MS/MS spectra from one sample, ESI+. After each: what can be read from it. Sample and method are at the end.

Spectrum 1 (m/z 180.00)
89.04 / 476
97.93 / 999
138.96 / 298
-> Reads as inorganic or metal-containing ion. A better scan would help confirm this. Eluted at 3.8 min.

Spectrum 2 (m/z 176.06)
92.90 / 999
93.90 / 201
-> Reads as inorganic or metal-containing ion. A better scan would help confirm this. Eluted at 3.8 min.

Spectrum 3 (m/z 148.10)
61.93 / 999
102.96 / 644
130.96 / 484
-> Reads as inorganic or metal-containing ion. A better scan would help confirm this. Eluted at 3.8 min.

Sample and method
Mass spectrometer: ABI Sciex 5600 TripleTOF
Study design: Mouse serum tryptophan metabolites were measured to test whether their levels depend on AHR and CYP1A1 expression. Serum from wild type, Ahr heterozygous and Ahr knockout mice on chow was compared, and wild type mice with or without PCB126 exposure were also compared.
Preparation in this study: Serum extracted with 4 volumes cold methanol with deuterated internal standards, dried, redissolved in 10% acetonitrile; reversed-phase UPLC BEH C18, ABI Sciex 5600 TripleTOF.
Sample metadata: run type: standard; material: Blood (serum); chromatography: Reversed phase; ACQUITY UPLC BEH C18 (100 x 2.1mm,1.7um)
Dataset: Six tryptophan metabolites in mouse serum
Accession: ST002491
